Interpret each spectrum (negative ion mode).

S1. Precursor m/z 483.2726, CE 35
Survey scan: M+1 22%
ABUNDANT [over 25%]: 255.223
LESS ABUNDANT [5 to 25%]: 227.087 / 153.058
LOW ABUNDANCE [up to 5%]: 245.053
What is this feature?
Best ion formula, uncertain: C22H44O9P-. This scan alone may not settle the call. Retention time: 79.8 min.

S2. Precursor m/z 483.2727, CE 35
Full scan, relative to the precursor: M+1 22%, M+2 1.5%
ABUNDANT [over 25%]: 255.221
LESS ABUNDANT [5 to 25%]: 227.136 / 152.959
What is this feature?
Best ion formula, uncertain: C22H44O9P-. This scan alone may not settle the call. Some main peaks are unassigned, so the spectrum may be mixed. Retention time: 79.8 min.

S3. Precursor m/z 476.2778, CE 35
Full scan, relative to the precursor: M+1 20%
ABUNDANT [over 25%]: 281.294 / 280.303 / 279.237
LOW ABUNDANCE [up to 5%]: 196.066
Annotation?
Best ion formula, uncertain: C23H43NO7P-. Retention time: 79.8 min.

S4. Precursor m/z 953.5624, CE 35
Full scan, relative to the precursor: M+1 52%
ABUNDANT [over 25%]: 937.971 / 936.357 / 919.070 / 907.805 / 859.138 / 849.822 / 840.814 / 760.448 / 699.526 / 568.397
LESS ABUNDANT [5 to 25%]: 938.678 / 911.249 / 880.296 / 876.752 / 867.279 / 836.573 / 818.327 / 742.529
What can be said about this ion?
Best ion formula, uncertain: C46H87N2O14P2-. This ion alone may not settle the call. Some main peaks are unassigned, so the spectrum may be mixed. Retention time: 79.8 min.

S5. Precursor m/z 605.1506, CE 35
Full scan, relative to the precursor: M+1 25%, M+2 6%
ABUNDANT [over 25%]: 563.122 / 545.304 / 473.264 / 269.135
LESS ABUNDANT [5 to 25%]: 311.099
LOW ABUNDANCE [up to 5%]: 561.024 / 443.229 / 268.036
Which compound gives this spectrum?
Composition C28H29O15-; not identified further. This scan alone may not settle the call. Some main peaks are unassigned, so the spectrum may be mixed. Retention time: 79.9 min.

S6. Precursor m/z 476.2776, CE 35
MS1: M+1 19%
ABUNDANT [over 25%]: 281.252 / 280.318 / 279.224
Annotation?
Best ion formula, uncertain: C23H43NO7P-. Retention time: 79.9 min.

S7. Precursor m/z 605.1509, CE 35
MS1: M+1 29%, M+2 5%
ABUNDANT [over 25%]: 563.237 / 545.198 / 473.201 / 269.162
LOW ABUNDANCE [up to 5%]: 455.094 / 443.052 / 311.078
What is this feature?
Best ion formula, uncertain: C28H29O15-. This scan alone may not settle the call. Some main peaks are unassigned, so the spectrum may be mixed. Retention time: 80.0 min.

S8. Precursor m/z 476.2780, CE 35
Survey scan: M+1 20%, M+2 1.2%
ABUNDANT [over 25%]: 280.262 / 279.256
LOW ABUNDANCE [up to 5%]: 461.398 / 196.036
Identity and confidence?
Best ion formula, uncertain: C26H34N7O2-. Retention time: 80.0 min.

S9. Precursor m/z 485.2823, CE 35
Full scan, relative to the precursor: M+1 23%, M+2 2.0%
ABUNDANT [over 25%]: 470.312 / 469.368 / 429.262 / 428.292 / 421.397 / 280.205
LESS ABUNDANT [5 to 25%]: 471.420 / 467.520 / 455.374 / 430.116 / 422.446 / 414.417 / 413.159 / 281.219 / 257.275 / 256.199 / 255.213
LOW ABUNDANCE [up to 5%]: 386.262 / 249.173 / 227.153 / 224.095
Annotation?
Best ion formula, uncertain: C29H42O4P-. This scan alone may not settle the call. Some main peaks are unassigned, so the spectrum may be mixed. Retention time: 80.0 min.

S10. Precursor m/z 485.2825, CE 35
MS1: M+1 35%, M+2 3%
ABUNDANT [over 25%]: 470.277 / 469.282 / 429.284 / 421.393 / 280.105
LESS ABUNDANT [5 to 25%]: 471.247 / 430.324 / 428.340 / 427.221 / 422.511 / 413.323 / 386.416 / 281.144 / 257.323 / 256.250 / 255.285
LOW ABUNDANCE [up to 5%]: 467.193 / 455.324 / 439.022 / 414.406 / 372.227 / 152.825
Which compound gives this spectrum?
Best ion formula, uncertain: C29H42O4P-. This scan alone may not settle the call. Some main peaks are unassigned, so the spectrum may be mixed. Retention time: 80.1 min.

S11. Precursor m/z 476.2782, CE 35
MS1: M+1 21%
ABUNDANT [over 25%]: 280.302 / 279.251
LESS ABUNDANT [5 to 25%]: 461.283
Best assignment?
Best ion formula, uncertain: C23H43NO7P-. Estimated probability 0.64. Retention time: 80.1 min.
Peaks:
280.302 C19H38N-

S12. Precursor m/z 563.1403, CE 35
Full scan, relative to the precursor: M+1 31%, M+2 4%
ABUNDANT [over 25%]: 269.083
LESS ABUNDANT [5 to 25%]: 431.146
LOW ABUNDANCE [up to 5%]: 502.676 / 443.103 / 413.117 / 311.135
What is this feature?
Likely formula C26H28O14 ([M-H]-, ion C26H27O14-). This scan alone may not settle the call. Estimated probability 0.77. Retention time: 80.2 min.
Ranked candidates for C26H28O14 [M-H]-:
0.30 Apiin, O=c1cc(-c2ccc(O)cc2)oc2cc(OC3OC(CO)C(O)C(O)C3OC3OCC(O)(CO)C3O)cc(O)c12
0.70 something else
Peaks:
269.083 C16H13O4-

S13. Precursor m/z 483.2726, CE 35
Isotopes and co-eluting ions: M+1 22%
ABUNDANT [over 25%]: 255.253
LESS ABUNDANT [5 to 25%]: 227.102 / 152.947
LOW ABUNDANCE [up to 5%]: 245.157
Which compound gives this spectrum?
Best ion formula, uncertain: C22H44O9P-. This scan alone may not settle the call. Some main peaks are unassigned, so the spectrum may be mixed. Retention time: 80.2 min.

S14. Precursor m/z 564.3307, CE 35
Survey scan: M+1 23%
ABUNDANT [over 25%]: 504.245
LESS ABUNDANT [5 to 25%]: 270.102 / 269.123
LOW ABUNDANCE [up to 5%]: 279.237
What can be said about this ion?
Best ion formula, uncertain: C27H51NO9P-. Retention time: 80.2 min.

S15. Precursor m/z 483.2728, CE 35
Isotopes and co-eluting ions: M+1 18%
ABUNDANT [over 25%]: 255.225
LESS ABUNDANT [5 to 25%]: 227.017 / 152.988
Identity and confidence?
Likely the lipid LPG 16:0 (C22H45O9P, [M-H]-). Estimated probability 0.71. Retention time: 80.3 min.

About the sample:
Listed for the study as a whole: Petroselinum crispum, blank sample
Acquired on: LTQ-FT (Thermo Fisher Scientific)
This injection: treatment: greenhouse grown; organism: Petroselinum crispum; tissue: shoot; cultivar: Paramount
Title: LC-MS analysis of parsley
Repository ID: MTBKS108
